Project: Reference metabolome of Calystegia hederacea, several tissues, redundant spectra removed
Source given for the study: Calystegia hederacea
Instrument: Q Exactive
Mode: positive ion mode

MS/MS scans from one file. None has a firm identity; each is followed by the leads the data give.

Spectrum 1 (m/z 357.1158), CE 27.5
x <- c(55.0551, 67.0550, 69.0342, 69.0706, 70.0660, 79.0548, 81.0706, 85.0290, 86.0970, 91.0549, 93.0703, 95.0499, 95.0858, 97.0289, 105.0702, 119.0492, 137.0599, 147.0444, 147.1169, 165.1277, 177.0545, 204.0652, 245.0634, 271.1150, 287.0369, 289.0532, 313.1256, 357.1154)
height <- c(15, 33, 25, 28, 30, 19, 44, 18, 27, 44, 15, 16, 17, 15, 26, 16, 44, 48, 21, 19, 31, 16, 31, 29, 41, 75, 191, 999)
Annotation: Precursor loses CO2 to 313.1256, C5H8 to 289.0532, C3H2O3 to 271.1150. By mass alone: 147.1169 C11H15+, 105.0702 C8H9+, 97.0289 C5H5O2+, 95.0858 C7H11+, 95.0499 C6H7O+, 93.0703 C7H9+, 91.0549 C7H7+, 86.0970 C5H12N+, 85.0290 C4H5O2+, 81.0706 C6H9+, 79.0548 C6H7+, 69.0706 C5H9+, 69.0342 C4H5O+. Commonly read as 91.0549 (benzyl or tropylium), though other structures fit. No formula scored well. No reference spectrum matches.

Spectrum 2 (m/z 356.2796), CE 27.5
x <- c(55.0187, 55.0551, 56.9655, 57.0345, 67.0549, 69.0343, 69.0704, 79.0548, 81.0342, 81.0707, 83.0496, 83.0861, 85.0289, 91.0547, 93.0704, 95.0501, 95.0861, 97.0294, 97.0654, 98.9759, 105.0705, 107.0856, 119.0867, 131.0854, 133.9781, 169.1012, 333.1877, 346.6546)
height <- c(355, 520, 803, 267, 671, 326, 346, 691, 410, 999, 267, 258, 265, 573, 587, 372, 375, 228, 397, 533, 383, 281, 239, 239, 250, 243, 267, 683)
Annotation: C20H38NO4+; most likely C20H34O4 as [M+NH4]+. No structure assigned. (p = 0.84).
Annotated peaks: 169.1012: C13H13+ | 131.0854: C10H11+ | 119.0867: C9H11+ | 107.0856: C8H11+ | 105.0705: C8H9+ | 97.0654: C6H9O+ | 97.0294: C5H5O2+ | 95.0861: C7H11+ | 95.0501: C6H7O+ | 93.0704: C7H9+ | 91.0547: C7H7+ | 85.0289: C4H5O2+ | 83.0861: C6H11+ | 83.0496: C5H7O+ | 81.0707: C6H9+ | 81.0342: C5H5O+ | 79.0548: C6H7+ | 69.0704: C5H9+ | 69.0343: C4H5O+ | 67.0549: C5H7+ | 57.0345: C3H5O+ | 55.0551: C4H7+ | 55.0187: C3H3O+

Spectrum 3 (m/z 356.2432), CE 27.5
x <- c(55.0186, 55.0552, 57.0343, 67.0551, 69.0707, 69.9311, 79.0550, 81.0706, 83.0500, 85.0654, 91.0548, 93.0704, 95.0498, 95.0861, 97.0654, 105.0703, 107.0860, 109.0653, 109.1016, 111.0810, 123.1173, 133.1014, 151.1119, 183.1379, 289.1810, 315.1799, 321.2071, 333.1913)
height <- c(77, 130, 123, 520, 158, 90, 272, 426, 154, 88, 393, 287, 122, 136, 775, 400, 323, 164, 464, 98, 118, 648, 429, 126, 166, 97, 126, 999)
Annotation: C19H34NO5+; most likely C19H30O5 as [M+NH4]+. No structure assigned. (p = 0.95).
Annotated peaks: 321.2071: C19H29O4+ (loss of H2O + NH3) | 289.1810: C18H25O3+ (loss of CH9NO2) | 183.1379: C11H19O2+ | 151.1119: C10H15O+ | 133.1014: C10H13+ | 123.1173: C9H15+ | 111.0810: C7H11O+ | 109.1016: C8H13+ | 109.0653: C7H9O+ | 107.0860: C8H11+ | 105.0703: C8H9+ | 97.0654: C6H9O+ | 95.0861: C7H11+ | 95.0498: C6H7O+ | 93.0704: C7H9+ | 91.0548: C7H7+ | 85.0654: C5H9O+ | 83.0500: C5H7O+ | 81.0706: C6H9+ | 79.0550: C6H7+ | 69.0707: C5H9+ | 67.0551: C5H7+ | 57.0343: C3H5O+ | 55.0552: C4H7+ | 55.0186: C3H3O+

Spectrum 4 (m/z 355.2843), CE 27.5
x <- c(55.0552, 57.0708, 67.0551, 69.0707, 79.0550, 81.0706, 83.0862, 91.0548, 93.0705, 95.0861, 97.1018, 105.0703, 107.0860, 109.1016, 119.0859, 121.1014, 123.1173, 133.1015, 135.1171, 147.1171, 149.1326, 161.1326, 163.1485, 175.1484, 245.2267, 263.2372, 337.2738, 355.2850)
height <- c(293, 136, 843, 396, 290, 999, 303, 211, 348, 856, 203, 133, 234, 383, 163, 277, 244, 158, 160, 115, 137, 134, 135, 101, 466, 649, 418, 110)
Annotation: C21H39O4+; most likely C21H38O4 as [M+H]+. No structure assigned. (p = 0.97).
Annotated peaks: 355.2850: C21H39O4+ precursor | 337.2738: C21H37O3+ (loss of H2O) | 263.2372: C18H31O+ (loss of C3H8O3) | 245.2267: C18H29+ | 175.1484: C13H19+ | 163.1485: C12H19+ | 161.1326: C12H17+ | 149.1326: C11H17+ | 147.1171: C11H15+ | 135.1171: C10H15+ | 133.1015: C10H13+ | 123.1173: C9H15+ | 121.1014: C9H13+ | 119.0859: C9H11+ | 109.1016: C8H13+ | 107.0860: C8H11+ | 105.0703: C8H9+ | 97.1018: C7H13+ | 95.0861: C7H11+ | 93.0705: C7H9+ | 91.0548: C7H7+ | 83.0862: C6H11+ | 81.0706: C6H9+ | 79.0550: C6H7+ | 69.0707: C5H9+ | 67.0551: C5H7+ | 57.0708: C4H9+ | 55.0552: C4H7+

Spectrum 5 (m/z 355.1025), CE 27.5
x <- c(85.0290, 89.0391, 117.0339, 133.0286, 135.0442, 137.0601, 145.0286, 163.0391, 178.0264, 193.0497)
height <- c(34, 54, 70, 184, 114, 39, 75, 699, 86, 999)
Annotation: [M+H]+ of C16H18O9; a weak lead is Chlorogenic Acid, O=C(C=Cc1ccc(O)c(O)c1)OC1CC(O)(C(=O)O)CC(O)C1O or something close to it. (p = 0.54).
Chance of each structure for C16H18O9 [M+H]+: Chlorogenic Acid, O=C(C=Cc1ccc(O)c(O)c1)OC1CC(O)(C(=O)O)CC(O)C1O: 38% | Scopolin, COc1cc2ccc(=O)oc2cc1OC1OC(CO)C(O)C(O)C1O: 12% | Magnolioside, COc1cc2oc(=O)ccc2cc1OC1OC(CO)C(O)C(O)C1O: 5% | none of these: 45%
Annotated peaks: 193.0497: C10H9O4+ | 163.0391: C9H7O3+ | 145.0286: C9H5O2+ | 135.0442: C8H7O2+ | 133.0286: C8H5O2+ | 117.0339: C8H5O+ | 89.0391: C7H5+

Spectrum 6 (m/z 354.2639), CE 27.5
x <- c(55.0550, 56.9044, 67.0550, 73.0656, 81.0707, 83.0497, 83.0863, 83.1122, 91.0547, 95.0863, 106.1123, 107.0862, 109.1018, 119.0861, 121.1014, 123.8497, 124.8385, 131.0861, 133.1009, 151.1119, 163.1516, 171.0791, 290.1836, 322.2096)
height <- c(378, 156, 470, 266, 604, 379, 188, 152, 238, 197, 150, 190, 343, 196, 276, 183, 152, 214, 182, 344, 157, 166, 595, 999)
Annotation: Tentative composition C20H36NO4+. (p = 0.76).
Annotated peaks: 151.1119: C10H15O+ | 133.1009: C10H13+ | 131.0861: C10H11+ | 121.1014: C9H13+ | 119.0861: C9H11+ | 109.1018: C8H13+ | 107.0862: C8H11+ | 95.0863: C7H11+ | 91.0547: C7H7+ | 83.0863: C6H11+ | 83.0497: C5H7O+ | 81.0707: C6H9+ | 73.0656: C4H9O+ | 67.0550: C5H7+ | 55.0550: C4H7+

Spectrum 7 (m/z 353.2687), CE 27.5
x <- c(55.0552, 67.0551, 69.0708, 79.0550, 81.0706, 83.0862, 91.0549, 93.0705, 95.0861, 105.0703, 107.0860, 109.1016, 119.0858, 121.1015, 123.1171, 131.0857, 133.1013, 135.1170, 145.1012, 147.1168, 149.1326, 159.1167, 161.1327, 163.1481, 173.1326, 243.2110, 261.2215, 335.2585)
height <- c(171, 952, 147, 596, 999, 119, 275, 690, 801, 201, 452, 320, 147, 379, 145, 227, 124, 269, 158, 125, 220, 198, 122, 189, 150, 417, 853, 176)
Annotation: Tentatively the lipid MG 18:3 (C21H36O4, [M+H]+). (p = 0.57).
Annotated peaks: 335.2585: C21H35O3+ (loss of H2O) | 261.2215: C18H29O+ (loss of C3H8O3) | 243.2110: C18H27+ | 173.1326: C13H17+ | 163.1481: C12H19+ | 161.1327: C12H17+ | 159.1167: C12H15+ | 149.1326: C11H17+ | 147.1168: C11H15+ | 145.1012: C11H13+ | 135.1170: C10H15+ | 133.1013: C10H13+ | 131.0857: C10H11+ | 123.1171: C9H15+ | 121.1015: C9H13+ | 119.0858: C9H11+ | 109.1016: C8H13+ | 107.0860: C8H11+ | 105.0703: C8H9+ | 95.0861: C7H11+ | 93.0705: C7H9+ | 91.0549: C7H7+ | 83.0862: C6H11+ | 81.0706: C6H9+ | 79.0550: C6H7+ | 69.0708: C5H9+ | 67.0551: C5H7+ | 55.0552: C4H7+

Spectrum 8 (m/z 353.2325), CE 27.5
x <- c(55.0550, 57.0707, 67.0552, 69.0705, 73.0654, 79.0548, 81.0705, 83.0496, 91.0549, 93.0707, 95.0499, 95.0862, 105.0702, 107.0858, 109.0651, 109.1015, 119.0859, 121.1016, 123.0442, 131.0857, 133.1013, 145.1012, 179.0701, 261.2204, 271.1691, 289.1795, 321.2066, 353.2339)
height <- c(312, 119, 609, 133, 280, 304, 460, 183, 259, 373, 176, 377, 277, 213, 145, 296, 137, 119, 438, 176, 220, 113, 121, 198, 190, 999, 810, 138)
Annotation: C20H33O5+; most likely C20H32O5 as [M+H]+. No structure assigned. (p = 0.79).
Annotated peaks: 353.2339: C20H33O5+ precursor | 321.2066: C19H29O4+ (loss of CH4O) | 271.1691: C18H23O2+ (loss of C2H10O3) | 179.0701: C10H11O3+ | 145.1012: C11H13+ | 133.1013: C10H13+ | 131.0857: C10H11+ | 123.0442: C7H7O2+ | 121.1016: C9H13+ | 119.0859: C9H11+ | 109.1015: C8H13+ | 109.0651: C7H9O+ | 107.0858: C8H11+ | 105.0702: C8H9+ | 95.0862: C7H11+ | 95.0499: C6H7O+ | 93.0707: C7H9+ | 91.0549: C7H7+ | 83.0496: C5H7O+ | 81.0705: C6H9+ | 79.0548: C6H7+ | 73.0654: C4H9O+ | 69.0705: C5H9+ | 67.0552: C5H7+ | 57.0707: C4H9+ | 55.0550: C4H7+
